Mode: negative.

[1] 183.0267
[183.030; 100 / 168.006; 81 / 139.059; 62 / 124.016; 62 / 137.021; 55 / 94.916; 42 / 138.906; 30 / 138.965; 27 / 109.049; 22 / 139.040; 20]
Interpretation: Mass differences fit CH2O2 to 137.021. The spectrum may be mixed. Observed at 225 s. Energy setting: 40.

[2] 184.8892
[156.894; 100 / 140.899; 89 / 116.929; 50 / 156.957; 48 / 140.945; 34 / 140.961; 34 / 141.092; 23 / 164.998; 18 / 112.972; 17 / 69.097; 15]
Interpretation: Reads as inorganic or metal-containing ion. Confidence 0.80. The spectrum may be mixed. Observed at 224 s. Energy setting: 40.

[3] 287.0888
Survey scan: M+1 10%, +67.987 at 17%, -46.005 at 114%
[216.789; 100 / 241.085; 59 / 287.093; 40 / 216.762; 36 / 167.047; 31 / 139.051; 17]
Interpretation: Ion formula probably C11H15N2O7-. Observed at 218 s. Energy setting: 40.

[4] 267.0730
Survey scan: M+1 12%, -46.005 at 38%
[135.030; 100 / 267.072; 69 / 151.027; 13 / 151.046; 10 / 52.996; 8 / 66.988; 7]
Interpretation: Mass differences fit C5H8O4 to 135.030. Ion formula probably C10H11N4O5-. Confidence 0.62. Observed at 219 s. Energy setting: 40.

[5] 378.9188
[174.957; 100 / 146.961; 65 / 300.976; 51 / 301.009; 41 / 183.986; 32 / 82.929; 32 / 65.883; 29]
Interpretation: Reads as inorganic or metal-containing ion. Confidence 0.65. The spectrum may be mixed. Observed at 224 s. Energy setting: 40.

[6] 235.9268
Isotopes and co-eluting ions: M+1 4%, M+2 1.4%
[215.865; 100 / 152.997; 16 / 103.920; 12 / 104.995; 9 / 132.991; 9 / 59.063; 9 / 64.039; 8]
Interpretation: Reads as inorganic or metal-containing ion. This scan alone may not settle the call. Confidence 0.78. Observed at 220 s. Energy setting: 40.

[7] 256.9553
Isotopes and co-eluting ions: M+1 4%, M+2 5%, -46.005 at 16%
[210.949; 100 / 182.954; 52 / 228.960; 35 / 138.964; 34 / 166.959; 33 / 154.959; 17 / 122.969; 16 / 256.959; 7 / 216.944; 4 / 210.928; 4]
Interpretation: Reads as inorganic or metal-containing ion. Confidence 0.80. Observed at 222 s. Energy setting: 40.

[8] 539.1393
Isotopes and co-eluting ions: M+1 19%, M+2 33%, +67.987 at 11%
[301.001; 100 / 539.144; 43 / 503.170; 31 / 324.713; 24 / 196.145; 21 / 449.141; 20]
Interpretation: Ion formula probably C18H32ClO16-. This ion alone may not settle the call. Observed at 226 s. Energy setting: 40.

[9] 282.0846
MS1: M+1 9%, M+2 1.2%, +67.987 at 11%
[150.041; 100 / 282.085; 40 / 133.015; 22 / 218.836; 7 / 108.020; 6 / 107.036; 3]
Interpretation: Mass differences fit C5H8O4 to 150.041. [M-H]- of C10H13N5O5, probably Guanosine, Nc1nc2c(ncn2C2OC(CO)C(O)C2O)c(=O)[nH]1. Class: Purine nucleosides. Confidence 0.83. Observed at 226 s. Energy setting: 40.
Possible structures for C10H13N5O5 [M-H]- (probability): Guanosine, Nc1nc2c(ncn2C2OC(CO)C(O)C2O)c(=O)[nH]1: 83% | not listed: 17%

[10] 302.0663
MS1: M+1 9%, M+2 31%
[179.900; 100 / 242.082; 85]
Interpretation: Ion formula C10H13ClN5O4-; adduct and structure open. This ion alone may not settle the call. Observed at 220 s. Energy setting: 40.

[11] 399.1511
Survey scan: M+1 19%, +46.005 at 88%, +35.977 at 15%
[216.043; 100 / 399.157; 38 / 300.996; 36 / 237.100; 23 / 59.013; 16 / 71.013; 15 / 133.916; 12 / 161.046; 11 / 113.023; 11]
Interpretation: Ion formula C15H27O12-; adduct and structure open. This scan alone may not settle the call. Observed at 223 s. Energy setting: 40.

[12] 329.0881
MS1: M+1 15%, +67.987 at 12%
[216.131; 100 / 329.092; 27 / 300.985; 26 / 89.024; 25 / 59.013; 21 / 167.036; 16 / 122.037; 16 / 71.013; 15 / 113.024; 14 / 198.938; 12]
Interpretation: Ion formula probably C14H17O9-. Observed at 225 s. Energy setting: 40.

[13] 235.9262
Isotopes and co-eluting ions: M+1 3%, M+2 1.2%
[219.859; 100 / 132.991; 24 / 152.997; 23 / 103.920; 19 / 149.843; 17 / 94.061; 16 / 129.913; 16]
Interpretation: Reads as inorganic or metal-containing ion. Confidence 0.65. Observed at 224 s. Energy setting: 40.

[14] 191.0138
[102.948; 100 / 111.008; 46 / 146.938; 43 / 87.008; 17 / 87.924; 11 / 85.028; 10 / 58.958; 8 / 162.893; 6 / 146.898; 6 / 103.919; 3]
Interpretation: Unassigned. The spectrum may be mixed. Observed at 221 s. Energy setting: 40.

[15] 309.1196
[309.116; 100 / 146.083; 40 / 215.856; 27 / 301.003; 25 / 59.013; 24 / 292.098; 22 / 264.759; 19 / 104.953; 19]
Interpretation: Ion formula probably C12H21O9-. This scan alone may not settle the call. Some main peaks are unassigned, so the spectrum may be mixed. The spectrum may be mixed. Observed at 223 s. Energy setting: 40.

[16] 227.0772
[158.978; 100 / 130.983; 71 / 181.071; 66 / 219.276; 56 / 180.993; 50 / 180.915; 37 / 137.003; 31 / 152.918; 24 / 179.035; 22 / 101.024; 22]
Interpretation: Reads as metal adduct ion. Confidence 0.51. The spectrum may be mixed. Observed at 220 s. Energy setting: 40.

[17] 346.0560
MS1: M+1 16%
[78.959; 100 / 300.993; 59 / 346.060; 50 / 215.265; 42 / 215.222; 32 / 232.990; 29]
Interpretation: Likely formula C10H14N5O7P ([M-H]-, ion C10H13N5O7P-). Some main peaks are unassigned, so the spectrum may be mixed. Observed at 227 s. Energy setting: 40.

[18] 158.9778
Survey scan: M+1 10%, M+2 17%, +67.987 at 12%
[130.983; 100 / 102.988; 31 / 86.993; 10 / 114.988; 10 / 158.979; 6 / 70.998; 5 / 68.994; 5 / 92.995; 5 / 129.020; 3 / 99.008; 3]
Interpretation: Likely magnesium adduct ion: MgC3H3O6-. Confidence 0.86. Observed at 220 s. Energy setting: 40.

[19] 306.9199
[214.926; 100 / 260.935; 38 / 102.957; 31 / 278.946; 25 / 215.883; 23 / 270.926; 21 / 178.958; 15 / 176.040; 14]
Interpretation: Reads as inorganic or metal-containing ion. Confidence 0.80. The spectrum may be mixed. Observed at 224 s. Energy setting: 40.

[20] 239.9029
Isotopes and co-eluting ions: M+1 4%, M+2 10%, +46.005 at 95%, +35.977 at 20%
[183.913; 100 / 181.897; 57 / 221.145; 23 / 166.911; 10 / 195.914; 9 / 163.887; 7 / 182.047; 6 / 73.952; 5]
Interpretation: Reads as inorganic or metal-containing ion. Confidence 0.80. Observed at 224 s. Energy setting: 40.

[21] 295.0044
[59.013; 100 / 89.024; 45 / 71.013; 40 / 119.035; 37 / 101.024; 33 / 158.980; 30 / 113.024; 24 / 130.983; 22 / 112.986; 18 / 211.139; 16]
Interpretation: Unknown. The spectrum may be mixed. Observed at 225 s. Energy setting: 40.

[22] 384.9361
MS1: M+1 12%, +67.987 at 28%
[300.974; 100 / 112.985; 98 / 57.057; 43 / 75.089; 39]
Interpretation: Reads as inorganic or metal-containing ion. Confidence 0.65. Observed at 224 s. Energy setting: 40.

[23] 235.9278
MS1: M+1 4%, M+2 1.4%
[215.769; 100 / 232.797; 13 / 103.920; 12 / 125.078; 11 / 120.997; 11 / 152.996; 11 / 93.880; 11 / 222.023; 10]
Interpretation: Reads as inorganic or metal-containing ion. Confidence 0.65. Observed at 219 s. Energy setting: 40.

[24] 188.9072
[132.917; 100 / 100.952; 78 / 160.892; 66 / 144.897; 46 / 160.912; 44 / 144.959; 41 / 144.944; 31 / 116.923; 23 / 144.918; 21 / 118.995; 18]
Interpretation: Reads as inorganic or metal-containing ion. Confidence 0.80. The spectrum may be mixed. Observed at 220 s. Energy setting: 40.

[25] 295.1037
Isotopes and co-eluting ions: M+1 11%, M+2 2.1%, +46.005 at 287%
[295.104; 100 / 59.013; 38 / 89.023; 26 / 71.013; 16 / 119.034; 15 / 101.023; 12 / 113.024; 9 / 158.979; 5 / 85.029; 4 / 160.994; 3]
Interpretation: No confident match or formula. Observed at 221 s. Energy setting: 40.

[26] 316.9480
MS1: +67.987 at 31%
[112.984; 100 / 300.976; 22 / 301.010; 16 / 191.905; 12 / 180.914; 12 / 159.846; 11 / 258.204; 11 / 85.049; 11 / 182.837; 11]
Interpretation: Reads as inorganic or metal-containing ion. Confidence 0.65. Observed at 226 s. Energy setting: 40.

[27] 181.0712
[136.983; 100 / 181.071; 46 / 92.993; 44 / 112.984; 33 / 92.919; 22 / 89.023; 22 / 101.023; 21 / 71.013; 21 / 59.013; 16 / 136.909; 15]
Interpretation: Ion formula C6H13O6-; adduct and structure open. This scan alone may not settle the call. Some main peaks are unassigned, so the spectrum may be mixed. The spectrum may be mixed. Observed at 225 s. Energy setting: 40.

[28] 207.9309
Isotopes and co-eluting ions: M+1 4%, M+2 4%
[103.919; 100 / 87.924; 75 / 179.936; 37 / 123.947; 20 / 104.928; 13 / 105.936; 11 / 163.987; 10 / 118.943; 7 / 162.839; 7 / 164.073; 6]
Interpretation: Reads as inorganic or metal-containing ion. Confidence 0.80. Observed at 225 s. Energy setting: 40.

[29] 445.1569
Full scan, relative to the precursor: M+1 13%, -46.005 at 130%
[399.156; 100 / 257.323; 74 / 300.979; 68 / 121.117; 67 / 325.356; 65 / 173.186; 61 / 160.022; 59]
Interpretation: Ion formula C16H29O14-; adduct and structure open. This ion alone may not settle the call. Some main peaks are unassigned, so the spectrum may be mixed. Observed at 224 s. Energy setting: 40.

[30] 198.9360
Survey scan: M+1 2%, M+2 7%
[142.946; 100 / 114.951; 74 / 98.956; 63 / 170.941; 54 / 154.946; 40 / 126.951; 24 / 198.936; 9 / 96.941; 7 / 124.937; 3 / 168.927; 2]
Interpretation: Reads as inorganic or metal-containing ion. Confidence 0.80. Observed at 222 s. Energy setting: 40.

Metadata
Species: Triticum aestivum
MS platform: Thermo Q Exactive HF-X Orbitrap
Sample metadata: method: negative polarity, C18; strain: Zhengmai 7698; extract: 80% methanol; material: grain; chromatography: Reversed phase; Thermo Hypersil GOLD C18 (100 x 2.1mm, 1.9um); cultivar: ZM7698
Title: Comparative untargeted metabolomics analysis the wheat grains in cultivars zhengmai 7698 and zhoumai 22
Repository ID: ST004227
